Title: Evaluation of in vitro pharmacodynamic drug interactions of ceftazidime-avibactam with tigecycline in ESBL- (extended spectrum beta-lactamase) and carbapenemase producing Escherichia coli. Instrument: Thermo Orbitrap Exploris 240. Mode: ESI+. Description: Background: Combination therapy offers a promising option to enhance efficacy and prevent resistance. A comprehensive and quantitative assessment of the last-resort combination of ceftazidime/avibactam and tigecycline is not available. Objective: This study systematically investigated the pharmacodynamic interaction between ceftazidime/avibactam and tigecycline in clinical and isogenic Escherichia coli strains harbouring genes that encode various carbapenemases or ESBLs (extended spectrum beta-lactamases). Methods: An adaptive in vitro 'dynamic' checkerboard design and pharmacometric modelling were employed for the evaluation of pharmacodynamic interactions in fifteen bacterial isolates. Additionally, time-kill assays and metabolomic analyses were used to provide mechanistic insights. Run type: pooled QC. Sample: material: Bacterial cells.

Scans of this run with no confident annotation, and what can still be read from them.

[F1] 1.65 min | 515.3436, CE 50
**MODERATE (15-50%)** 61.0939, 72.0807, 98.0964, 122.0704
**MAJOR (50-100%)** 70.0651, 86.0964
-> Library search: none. Ranked ion formulas (unconfirmed): C25H47N4O7+ (76% of fragment height). By mass alone: 98.0964 C6H12N+, 86.0964 C5H12N+, 72.0807 C4H10N+, 70.0651 C4H8N+. Often a marker: 86.0964 (leucine or isoleucine immonium), 70.0651 (proline immonium); isomers are possible.

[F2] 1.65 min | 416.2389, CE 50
**MINOR (0-15%)** 70.0650 [C4H8N+], 124.1117 [C8H14N+], 141.1387 [C8H17N2+], 169.1338 [C9H17N2O+], 241.1180 [C11H17N2O4+]
**MODERATE (15-50%)** 56.0493 [C3H6N+], 69.0699 [C5H9+], 98.0600 [C5H8NO+], 112.1122 [C7H14N+], 132.1019 [C6H14NO2+], 158.1179 [C8H16NO2+], 167.1178 [C9H15N2O+], 183.1496 [C10H19N2O+], 213.1233 [C10H17N2O3+]
**MAJOR (50-100%)** 58.0651 [C3H8N+], 86.0962 [C5H12N+], 211.1441 [C11H19N2O2+], 257.1497 [C12H21N2O4+]
-> Tentative composition C19H34N3O7+. Estimated probability 0.55.

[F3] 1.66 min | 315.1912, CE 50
**MODERATE (15-50%)** 55.0543 [C4H7+], 68.0495 [C4H6N+], 69.0699 [C5H9+], 71.0684, 84.0443 [C4H6NO+], 85.0289 [C4H5O2+], 96.0443 [C5H6NO+], 140.1436 [C9H18N+], 152.1071 [C9H14NO+], 170.1175 [C9H16NO2+], 202.1080 [C9H16NO4+], 216.1230 [C10H18NO4+ (C5H9NO lost)]
**MAJOR (50-100%)** 70.0652 [C4H8N+], 72.0807 [C4H10N+], 86.0964 [C5H12N+], 110.0963 [C7H12N+], 138.0912 [C8H12NO+], 156.1018 [C8H14NO2+]
-> Tentative composition C15H27N2O5+. Estimated probability 0.65.

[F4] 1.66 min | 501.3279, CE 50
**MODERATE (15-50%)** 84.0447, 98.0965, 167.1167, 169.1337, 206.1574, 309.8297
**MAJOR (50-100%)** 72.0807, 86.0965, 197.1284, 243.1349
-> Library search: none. No formula scored well. By mass alone: 169.1337 C9H17N2O+, 98.0965 C6H12N+, 86.0965 C5H12N+, 84.0447 C4H6NO+, 72.0807 C4H10N+. Often a marker: 86.0965 (leucine or isoleucine immonium), 84.0447 (glutamate or glutamine fragment); isomers are possible.

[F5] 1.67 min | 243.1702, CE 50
**MINOR (0-15%)** 56.0496 [C3H6N+], 69.0699 [C5H9+], 70.0651 [C4H8N+], 91.0543 [C7H7+], 93.0699 [C7H9+], 98.0602 [C5H8NO+], 98.0965 [C6H12N+], 103.0543 [C8H7+], 105.0698 [C8H9+], 123.0913 [C7H11N2+], 132.1020 [C6H14NO2+], 141.1031 [C7H13N2O+], 197.1281 [C10H17N2O2+ (C2H6O lost)]
**MODERATE (15-50%)** 72.0806 [C4H10N+], 84.0807 [C5H10N+]
**MAJOR (50-100%)** 84.0443 [C4H6NO+], 86.0963 [C5H12N+], 121.0647 [C8H9O+]
-> Tentative composition C12H23N2O3+. Estimated probability 0.53. The spectrum may be mixed.

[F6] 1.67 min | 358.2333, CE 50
**MINOR (0-15%)** 56.0495 [C3H6N+], 70.0651 [C4H8N+], 72.0806 [C4H10N+], 82.0650 [C5H8N+], 84.0445 [C4H6NO+], 86.0601 [C4H8NO+], 97.0763 [C5H9N2+], 98.0962 [C6H12N+], 100.0759 [C5H10NO+], 120.0809 [C8H10N+], 165.1021 [C9H13N2O+], 199.0857, 213.1608
**MODERATE (15-50%)** 58.0650 [C3H8N+], 69.0697 [C5H9+], 112.1119 [C7H14N+], 199.1443 [C10H19N2O2+]
**MAJOR (50-100%)** 86.0963 [C5H12N+]
-> C17H32N3O5+; most likely C17H31N3O5 as [M+H]+. No structure assigned. Estimated probability 0.82.

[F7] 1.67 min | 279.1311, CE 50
**MINOR (0-15%)** 70.0650 [C4H8N+], 103.0541 [C8H7+]
**MODERATE (15-50%)** 86.0963 [C5H12N+]
**MAJOR (50-100%)** 120.0807 [C8H10N+]
-> C12H20N2NaO4+; most likely C12H20N2O4 as [M+Na]+. No structure assigned. Another ion of the same compound would help confirm this. Estimated probability 0.77. The spectrum may be mixed.

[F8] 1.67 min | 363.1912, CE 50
**MODERATE (15-50%)** 72.0808 [C4H10N+], 82.0652 [C5H8N+], 84.0446 [C4H6NO+], 86.0962 [C5H12N+], 91.0541 [C7H7+], 96.0446 [C5H6NO+], 132.0807 [C9H10N+], 152.1069 [C9H14NO+], 154.0647 [C11H8N+], 170.0607 [C11H8NO+], 170.1178 [C9H16NO2+], 172.0755 [C11H10NO+], 250.1070 [C13H16NO4+]
**MAJOR (50-100%)** 70.0650 [C4H8N+], 105.0697 [C8H9+], 120.0807 [C8H10N+], 186.0912 [C12H12NO+], 188.1431 [C13H18N+]
-> Tentative composition C19H27N2O5+. Estimated probability 0.82.
